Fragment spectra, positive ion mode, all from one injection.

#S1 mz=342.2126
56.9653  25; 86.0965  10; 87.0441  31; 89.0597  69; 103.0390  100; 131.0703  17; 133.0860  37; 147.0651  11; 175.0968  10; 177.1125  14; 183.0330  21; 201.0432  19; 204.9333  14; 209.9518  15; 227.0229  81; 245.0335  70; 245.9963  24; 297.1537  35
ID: C14H32NO8+; most likely C14H28O8 as [M+NH4]+. No structure assigned. This scan alone may not settle the call. (p = 0.76). Retention time: 1.4 min.
Chance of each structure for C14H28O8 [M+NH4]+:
CCOC(=O)COCCOCCOCCOCCOCCO: 0.06
CCOC(COCCOCCOCCOCC(=O)O)OCC (in silico): 0.04
other: 0.90

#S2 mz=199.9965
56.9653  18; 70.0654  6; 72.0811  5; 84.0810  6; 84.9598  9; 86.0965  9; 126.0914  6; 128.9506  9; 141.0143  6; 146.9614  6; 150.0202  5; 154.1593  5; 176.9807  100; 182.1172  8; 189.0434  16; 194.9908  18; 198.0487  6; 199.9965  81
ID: Likely iron adduct ion: FeC2H9N4O2Na+. This scan alone may not settle the call. (p = 0.92). Retention time: 1.4 min.

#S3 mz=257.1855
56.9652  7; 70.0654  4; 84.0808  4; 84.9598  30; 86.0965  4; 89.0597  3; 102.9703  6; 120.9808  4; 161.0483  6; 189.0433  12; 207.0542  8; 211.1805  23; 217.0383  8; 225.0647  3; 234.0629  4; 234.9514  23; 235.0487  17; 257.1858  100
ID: Losses from the precursor: CH2O2 to 211.1805. Ion formula probably C13H25N2O3+. Another ion of the same compound would help confirm this. Retention time: 1.4 min.

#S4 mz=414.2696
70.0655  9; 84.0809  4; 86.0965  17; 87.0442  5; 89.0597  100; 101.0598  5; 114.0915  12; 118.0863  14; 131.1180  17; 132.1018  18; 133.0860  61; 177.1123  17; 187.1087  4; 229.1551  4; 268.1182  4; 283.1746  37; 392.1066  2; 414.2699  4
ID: Low-mass fragments fit 118.0863 C5H12NO2+, 114.0915 C6H12NO+, 89.0597 C4H9O2+, 86.0965 C5H12N+. Commonly read as 89.0597 (polyethylene glycol unit), 86.0965 (leucine or isoleucine immonium), though other structures fit. Formula candidates: C18H40NO9+, score 0.61. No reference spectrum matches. Retention time: 1.4 min.

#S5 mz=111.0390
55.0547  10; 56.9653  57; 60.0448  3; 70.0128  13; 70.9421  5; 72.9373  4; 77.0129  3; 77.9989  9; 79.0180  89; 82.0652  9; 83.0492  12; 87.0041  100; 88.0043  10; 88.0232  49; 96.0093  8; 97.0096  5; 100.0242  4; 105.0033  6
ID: Formula: undetermined. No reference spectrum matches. Retention time: 1.4 min.

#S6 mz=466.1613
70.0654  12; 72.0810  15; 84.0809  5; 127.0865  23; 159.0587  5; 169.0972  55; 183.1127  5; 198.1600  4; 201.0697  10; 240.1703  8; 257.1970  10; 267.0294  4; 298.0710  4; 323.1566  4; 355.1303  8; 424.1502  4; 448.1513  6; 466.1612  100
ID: Losses from the precursor: H2O to 448.1513. Low-mass fragments fit 169.0972 C8H13N2O2+, 127.0865 C6H11N2O+, 84.0809 C5H10N+, 72.0810 C4H10N+, 70.0654 C4H8N+. Commonly read as 70.0654 (proline immonium), though other structures fit. Formula candidates: C25H28N3O2S2+, score 0.32; C19H29N3NaO7S+, score 0.17. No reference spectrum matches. Retention time: 1.5 min.

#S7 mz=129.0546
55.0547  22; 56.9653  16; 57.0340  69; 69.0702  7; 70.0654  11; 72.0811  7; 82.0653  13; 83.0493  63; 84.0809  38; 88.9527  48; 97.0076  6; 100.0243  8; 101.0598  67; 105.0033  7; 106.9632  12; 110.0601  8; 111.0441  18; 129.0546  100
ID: Losses from the precursor: H2O to 111.0441, CO to 101.0598, CH2O2 to 83.0493, C2H2O3 to 55.0547. Low-mass fragments fit 111.0441 C6H7O2+, 101.0598 C5H9O2+, 83.0493 C5H7O+, 57.0340 C3H5O+, 55.0547 C4H7+. Formula: undetermined. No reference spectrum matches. Retention time: 1.5 min.

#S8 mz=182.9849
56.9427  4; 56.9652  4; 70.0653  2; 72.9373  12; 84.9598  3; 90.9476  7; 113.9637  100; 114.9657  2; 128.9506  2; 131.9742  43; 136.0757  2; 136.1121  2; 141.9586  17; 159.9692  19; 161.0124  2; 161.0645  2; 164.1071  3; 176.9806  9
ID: Reads as inorganic or metal-containing ion. (p = 0.80). Retention time: 1.5 min.

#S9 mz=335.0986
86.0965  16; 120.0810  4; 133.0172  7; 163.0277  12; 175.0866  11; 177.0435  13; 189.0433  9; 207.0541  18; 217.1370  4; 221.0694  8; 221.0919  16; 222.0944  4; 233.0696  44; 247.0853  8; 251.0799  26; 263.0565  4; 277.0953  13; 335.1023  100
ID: Likely calcium adduct ion: CaC10H21N3O7+. (p = 0.58). Retention time: 1.5 min.

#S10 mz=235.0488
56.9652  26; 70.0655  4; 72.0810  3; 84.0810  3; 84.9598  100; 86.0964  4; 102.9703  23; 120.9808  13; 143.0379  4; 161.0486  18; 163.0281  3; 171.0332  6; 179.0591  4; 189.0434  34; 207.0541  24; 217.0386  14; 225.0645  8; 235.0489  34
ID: Likely calcium adduct ion: CaC7H15O6+. (p = 0.77). Retention time: 1.5 min.

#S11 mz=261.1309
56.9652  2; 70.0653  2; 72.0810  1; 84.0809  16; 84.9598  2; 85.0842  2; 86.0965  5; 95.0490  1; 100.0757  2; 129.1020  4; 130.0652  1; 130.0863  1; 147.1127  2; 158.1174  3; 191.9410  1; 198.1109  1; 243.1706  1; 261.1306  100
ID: Low-mass fragments fit 100.0757 C5H10NO+, 86.0965 C5H12N+, 84.0809 C5H10N+, 72.0810 C4H10N+, 70.0653 C4H8N+. Commonly read as 86.0965 (leucine or isoleucine immonium), 84.0809 (lysine or pipecolate immonium), though other structures fit. Formula: undetermined. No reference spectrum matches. Retention time: 1.6 min.

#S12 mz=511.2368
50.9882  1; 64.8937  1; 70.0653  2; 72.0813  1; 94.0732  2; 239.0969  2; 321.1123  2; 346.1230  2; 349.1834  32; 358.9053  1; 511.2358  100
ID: Losses from the precursor: C6H10O5 to 349.1834. Low-mass fragments fit 70.0653 C4H8N+. Formula: undetermined. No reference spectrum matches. Retention time: 1.6 min.

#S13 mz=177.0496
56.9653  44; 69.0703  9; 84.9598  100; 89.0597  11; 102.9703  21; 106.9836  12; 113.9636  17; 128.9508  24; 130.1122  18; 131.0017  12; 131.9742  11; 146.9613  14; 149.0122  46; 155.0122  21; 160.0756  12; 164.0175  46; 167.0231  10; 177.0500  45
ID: Formula: undetermined. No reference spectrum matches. Retention time: 1.6 min.

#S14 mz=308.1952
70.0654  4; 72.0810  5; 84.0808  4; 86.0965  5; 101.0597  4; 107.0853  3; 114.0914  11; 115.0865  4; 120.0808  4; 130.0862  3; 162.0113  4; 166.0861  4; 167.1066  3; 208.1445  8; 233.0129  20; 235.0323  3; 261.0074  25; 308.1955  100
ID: Low-mass fragments fit 120.0808 C8H10N+, 114.0914 C6H12NO+, 86.0965 C5H12N+, 72.0810 C4H10N+, 70.0654 C4H8N+. Commonly read as 120.0808 (phenylalanine immonium), 86.0965 (leucine or isoleucine immonium), 70.0654 (proline immonium), though other structures fit. Formula: undetermined. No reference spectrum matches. Retention time: 1.6 min.

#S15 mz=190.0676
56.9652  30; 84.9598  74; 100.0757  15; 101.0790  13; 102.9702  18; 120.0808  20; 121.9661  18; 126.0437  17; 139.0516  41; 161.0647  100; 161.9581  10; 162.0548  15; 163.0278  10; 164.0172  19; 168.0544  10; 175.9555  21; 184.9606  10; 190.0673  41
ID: Formula: undetermined. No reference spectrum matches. Retention time: 1.6 min.

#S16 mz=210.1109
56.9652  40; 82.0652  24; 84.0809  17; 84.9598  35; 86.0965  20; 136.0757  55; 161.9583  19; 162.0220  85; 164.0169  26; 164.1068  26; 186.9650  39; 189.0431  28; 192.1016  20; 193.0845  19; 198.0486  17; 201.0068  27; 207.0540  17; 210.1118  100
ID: Losses from the precursor: NH3 to 193.0845, H2O to 192.1016. C11H16NO3+; most likely C11H15NO3 as [M+H]+. No structure assigned. Retention time: 1.6 min.

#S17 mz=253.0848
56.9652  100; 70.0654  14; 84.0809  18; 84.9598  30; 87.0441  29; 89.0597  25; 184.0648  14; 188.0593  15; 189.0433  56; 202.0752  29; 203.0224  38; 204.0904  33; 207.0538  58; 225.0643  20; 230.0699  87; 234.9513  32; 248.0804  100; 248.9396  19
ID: Likely calcium adduct ion: CaC10H17N2O3+. (p = 0.61). Retention time: 1.6 min.

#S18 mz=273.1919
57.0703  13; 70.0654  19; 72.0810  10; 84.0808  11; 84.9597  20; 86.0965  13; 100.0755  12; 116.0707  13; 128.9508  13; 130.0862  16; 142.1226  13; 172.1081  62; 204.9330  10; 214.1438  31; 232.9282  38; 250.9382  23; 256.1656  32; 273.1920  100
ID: Losses from the precursor: NH3 to 256.1656. Ion formula probably C12H25N4O3+. (p = 0.87). Retention time: 1.6 min.

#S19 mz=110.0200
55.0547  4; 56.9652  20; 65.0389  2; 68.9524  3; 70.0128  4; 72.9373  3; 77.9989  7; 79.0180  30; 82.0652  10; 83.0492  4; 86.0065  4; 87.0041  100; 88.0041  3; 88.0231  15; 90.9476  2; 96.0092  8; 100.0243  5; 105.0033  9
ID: Likely magnesium adduct ion: MgC2H4N3O+. This scan alone may not settle the call. (p = 0.89). Retention time: 1.6 min.

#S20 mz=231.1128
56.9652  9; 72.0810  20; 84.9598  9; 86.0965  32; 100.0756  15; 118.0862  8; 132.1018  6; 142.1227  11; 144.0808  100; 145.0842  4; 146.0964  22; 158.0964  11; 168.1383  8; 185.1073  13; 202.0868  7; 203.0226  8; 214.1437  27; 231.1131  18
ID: Losses from the precursor: CH2O2 to 185.1073. C13H15N2O2+; most likely C13H14N2O2 as [M+H]+. No structure assigned. (p = 0.90). Retention time: 1.6 min.
Chance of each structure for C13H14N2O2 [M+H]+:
CN1Cc2[nH]c3ccccc3c2CC1C(=O)O: 0.15
Cc1cccc2c3c([nH]c12)CNC(C(=O)O)C3: 0.06
Cc1ccc2[nH]c3c(c2c1)CC(C(=O)O)NC3: 0.05
other: 0.74

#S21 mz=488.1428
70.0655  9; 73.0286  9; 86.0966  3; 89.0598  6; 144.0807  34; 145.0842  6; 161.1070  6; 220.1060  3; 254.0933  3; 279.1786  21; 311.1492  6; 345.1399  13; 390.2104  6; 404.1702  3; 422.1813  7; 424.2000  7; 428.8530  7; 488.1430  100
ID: Low-mass fragments fit 161.1070 C10H13N2+, 144.0807 C10H10N+, 89.0598 C4H9O2+, 73.0286 C3H5O2+, 70.0655 C4H8N+. Commonly read as 89.0598 (polyethylene glycol unit), 70.0655 (proline immonium), though other structures fit. Formula: undetermined. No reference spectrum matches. Retention time: 1.6 min.

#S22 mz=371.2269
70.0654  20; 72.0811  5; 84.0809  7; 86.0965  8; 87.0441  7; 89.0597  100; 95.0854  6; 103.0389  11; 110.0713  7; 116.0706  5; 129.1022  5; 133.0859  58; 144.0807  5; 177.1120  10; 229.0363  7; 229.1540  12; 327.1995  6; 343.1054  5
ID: Low-mass fragments fit 103.0389 C4H7O3+, 89.0597 C4H9O2+, 86.0965 C5H12N+, 84.0809 C5H10N+, 70.0654 C4H8N+. Commonly read as 89.0597 (polyethylene glycol unit), 70.0654 (proline immonium), though other structures fit. Formula: undetermined. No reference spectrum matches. Retention time: 1.7 min.

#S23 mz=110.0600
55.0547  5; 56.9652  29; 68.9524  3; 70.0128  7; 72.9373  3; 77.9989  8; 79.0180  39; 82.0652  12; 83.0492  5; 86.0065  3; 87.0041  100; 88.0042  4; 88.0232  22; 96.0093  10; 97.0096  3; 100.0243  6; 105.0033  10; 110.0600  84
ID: Losses from the precursor: CO to 82.0652, CH5N to 79.0180. The ion is C6H8NO+. Possibly formed in the source. Much of the strong signal is not assigned to this ion. Retention time: 1.7 min.

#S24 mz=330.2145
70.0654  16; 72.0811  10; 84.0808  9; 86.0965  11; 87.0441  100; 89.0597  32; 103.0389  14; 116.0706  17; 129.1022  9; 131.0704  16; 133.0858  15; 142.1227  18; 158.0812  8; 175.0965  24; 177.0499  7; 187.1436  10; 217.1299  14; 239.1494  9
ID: Low-mass fragments fit 142.1227 C8H16NO+, 116.0706 C5H10NO2+, 89.0597 C4H9O2+, 87.0441 C4H7O2+, 70.0654 C4H8N+. Commonly read as 89.0597 (polyethylene glycol unit), 70.0654 (proline immonium), though other structures fit. Formula: undetermined. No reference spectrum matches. Retention time: 1.7 min.

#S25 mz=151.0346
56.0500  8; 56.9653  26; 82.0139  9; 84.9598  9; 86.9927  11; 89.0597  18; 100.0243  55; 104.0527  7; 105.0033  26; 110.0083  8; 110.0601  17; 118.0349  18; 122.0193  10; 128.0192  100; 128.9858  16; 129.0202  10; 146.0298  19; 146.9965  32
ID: Likely magnesium adduct ion: MgC5H7N2O2+. This scan alone may not settle the call. (p = 0.76). Retention time: 1.7 min.

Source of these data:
Species: Homo sapiens
Instrument: Q Exactive
Study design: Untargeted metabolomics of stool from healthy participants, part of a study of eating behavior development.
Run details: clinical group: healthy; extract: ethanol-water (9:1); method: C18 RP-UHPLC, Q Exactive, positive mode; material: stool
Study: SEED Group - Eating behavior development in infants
